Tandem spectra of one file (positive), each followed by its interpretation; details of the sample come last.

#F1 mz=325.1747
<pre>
101.0601=54 "C5H9O2+"
107.0602=106 "C6H7N2+"
125.0714=481 "C6H9N2O+"
126.0718=46
155.0602=44 "C10H7N2+"
164.0694=56 "C9H10NO2+"
164.1038=59
165.1016=56 "C9H13N2O+"
183.1121=73 "C9H15N2O2+"
196.0749=41 "C13H10NO+"
207.1105=122
210.1134=163 "C11H16NO3+"
223.1148=58
225.1223=999 "C11H17N2O3+"
226.1288=106
279.1664=47
307.1607=68
325.1733=600 "C16H25N2O5+ precursor"
</pre>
Likely formula C16H24N2O5 ([M+H]+, ion C16H25N2O5+). RT = 1.2 min

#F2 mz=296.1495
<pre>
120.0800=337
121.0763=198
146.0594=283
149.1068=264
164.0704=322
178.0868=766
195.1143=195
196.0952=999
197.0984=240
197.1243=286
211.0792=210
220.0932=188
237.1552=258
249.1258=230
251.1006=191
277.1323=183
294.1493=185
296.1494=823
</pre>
Tentative composition C15H22NO5+. RT = 1.1 min

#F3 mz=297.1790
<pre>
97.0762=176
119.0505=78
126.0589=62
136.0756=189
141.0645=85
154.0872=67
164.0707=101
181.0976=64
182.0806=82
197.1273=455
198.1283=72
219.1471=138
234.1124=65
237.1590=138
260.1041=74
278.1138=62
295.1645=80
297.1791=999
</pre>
Precursor loses C2H4O2 to 237.1590. Fragments with one fitting formula: 97.0762 C5H9N2+. Tentative formulas, best first: C15H25N2O4+ (score 0.22, explains 67%). RT = 1.3 min

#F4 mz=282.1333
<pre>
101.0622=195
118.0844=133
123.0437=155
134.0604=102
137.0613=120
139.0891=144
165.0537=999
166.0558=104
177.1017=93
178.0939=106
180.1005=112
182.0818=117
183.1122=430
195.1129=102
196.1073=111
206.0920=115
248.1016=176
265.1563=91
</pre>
Tentative composition C14H20NO5+. RT = 1.1 min

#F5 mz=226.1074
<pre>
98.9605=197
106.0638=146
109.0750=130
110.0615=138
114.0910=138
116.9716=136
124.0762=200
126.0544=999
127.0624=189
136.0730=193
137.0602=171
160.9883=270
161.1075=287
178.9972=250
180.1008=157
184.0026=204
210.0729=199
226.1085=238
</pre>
Tentative composition C11H16NO4+. RT = 1.3 min

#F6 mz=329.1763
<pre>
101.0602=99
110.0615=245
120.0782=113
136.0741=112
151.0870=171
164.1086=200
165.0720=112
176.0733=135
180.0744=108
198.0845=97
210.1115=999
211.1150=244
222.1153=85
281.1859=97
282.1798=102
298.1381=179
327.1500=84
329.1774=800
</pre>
Fragments with one fitting formula: 101.0602 C5H9O2+. RT = 1.4 min

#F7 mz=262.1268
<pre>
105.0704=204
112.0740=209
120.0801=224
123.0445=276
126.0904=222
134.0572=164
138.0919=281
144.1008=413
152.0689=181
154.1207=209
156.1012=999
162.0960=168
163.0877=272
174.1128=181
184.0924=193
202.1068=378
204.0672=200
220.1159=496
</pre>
Precursor loses C2H2O to 220.1159, C2H4O2 to 202.1068. Fragments with one fitting formula: 138.0919 C8H12NO+, 120.0801 C8H10N+, 105.0704 C8H9+. Often a marker: 120.0801 (phenylalanine immonium); isomers are possible. RT = 1.3 min

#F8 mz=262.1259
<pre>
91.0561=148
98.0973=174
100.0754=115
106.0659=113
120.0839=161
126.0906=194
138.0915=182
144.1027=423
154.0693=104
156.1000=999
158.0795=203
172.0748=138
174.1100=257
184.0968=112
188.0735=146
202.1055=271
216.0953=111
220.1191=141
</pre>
Precursor loses C2H4O2 to 202.1055. Fragments with one fitting formula: 106.0659 C7H8N+, 98.0973 C6H12N+. Tentative formulas, best first: C9H21NNaO6+ (score 0.09, explains 65%). RT = 1.4 min

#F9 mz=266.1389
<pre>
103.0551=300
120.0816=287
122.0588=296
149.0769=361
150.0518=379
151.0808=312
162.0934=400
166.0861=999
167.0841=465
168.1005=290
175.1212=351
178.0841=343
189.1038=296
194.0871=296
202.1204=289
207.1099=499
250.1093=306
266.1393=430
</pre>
Composition C14H20NO4+; not identified further. This scan alone may not settle the call. RT = 1.2 min

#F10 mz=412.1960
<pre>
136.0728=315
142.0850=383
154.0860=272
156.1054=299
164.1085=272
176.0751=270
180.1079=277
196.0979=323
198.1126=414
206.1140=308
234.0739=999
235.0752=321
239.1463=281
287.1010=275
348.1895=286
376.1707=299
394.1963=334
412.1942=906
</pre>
Unknown. RT = 1.2 min

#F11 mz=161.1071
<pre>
91.0541=42 "C7H7+ (loss of C3H6N2)"
115.0543=218 "C9H7+ (loss of CH6N2)"
116.0562=43
117.0674=176
118.0705=38
127.0539=101
128.0568=51
142.0664=61
143.0726=502 "C10H9N+•"
144.0439=31
144.0810=999 "C10H10N+ (loss of NH3)"
145.0818=108
155.0593=90
</pre>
[M+H]+ of C10H12N2, probably Tryptamine, NCCc1c[nH]c2ccccc12. Class: Indoles and derivatives. RT = 1.3 min.
Possible structures for C10H12N2 [M+H]+ (probability): Tryptamine, NCCc1c[nH]c2ccccc12 (82%); something else (18%)

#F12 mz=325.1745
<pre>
101.0600=120 "C5H9O2+"
107.0620=51
109.0767=55 "C6H9N2+"
110.0598=81 "C6H8NO+"
125.0712=441 "C6H9N2O+"
126.0743=53
156.0998=51
165.1026=108 "C9H13N2O+"
183.1128=76 "C9H15N2O2+"
207.1110=121
210.1111=270 "C11H16NO3+"
211.1122=87
223.1150=142
225.1219=999 "C11H17N2O3+"
226.1277=167
265.1640=71
323.1652=63
325.1742=639 "C16H25N2O5+ precursor"
</pre>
Likely formula C16H24N2O5 ([M+H]+, ion C16H25N2O5+). This scan alone may not settle the call. RT = 1.2 min

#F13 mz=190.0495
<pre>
108.9070=61
114.0293=62
116.0509=443
117.0509=76
118.0677=77
121.0757=71
127.0082=68
128.0477=91
130.0653=77
137.0562=110
144.0441=999 "C9H6NO+ (loss of CH2O2)"
145.0435=96
146.0616=67
162.0541=938 "C9H8NO2+ (loss of CO)"
163.0583=240
172.0399=100 "C10H6NO2+ (loss of H2O)"
172.0690=78
190.0503=161 "C10H8NO3+ precursor"
</pre>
Likely formula C10H7NO3 ([M+H]+, ion C10H8NO3+). This scan alone may not settle the call. RT = 1.2 min

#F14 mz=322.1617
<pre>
120.0778=192 "C6H11NNa+"
125.0690=209
133.0648=357 "C9H9O+"
134.0576=200 "C6H9NNaO+"
136.0715=241
154.0850=340
156.0811=216 "C11H10N+"
156.1022=257 "C8H14NO2+"
158.0954=189 "C11H12N+"
164.0685=203 "C7H11NNaO2+"
172.0937=199 "C6H15NNaO3+"
179.1185=290
190.1041=377
205.0959=181
207.1133=186
225.1213=211
258.1463=345 "C14H21NNaO2+ (loss of CH2O2 + H2O)"
322.1632=999 "C15H25NNaO5+ precursor"
</pre>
Tentative composition C15H25NNaO5+. RT = 1.3 min

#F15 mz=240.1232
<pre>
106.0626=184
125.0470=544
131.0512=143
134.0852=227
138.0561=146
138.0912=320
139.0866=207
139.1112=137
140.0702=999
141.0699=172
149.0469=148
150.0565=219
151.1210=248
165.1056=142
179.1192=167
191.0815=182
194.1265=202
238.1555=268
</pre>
Tentative composition C12H18NO4+. Much of the strong signal is not assigned to this ion. RT = 1.1 min

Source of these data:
Organism: Homo sapiens
MS platform: maXis
Sample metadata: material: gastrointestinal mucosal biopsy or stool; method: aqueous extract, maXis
Title: Human dataset
Repository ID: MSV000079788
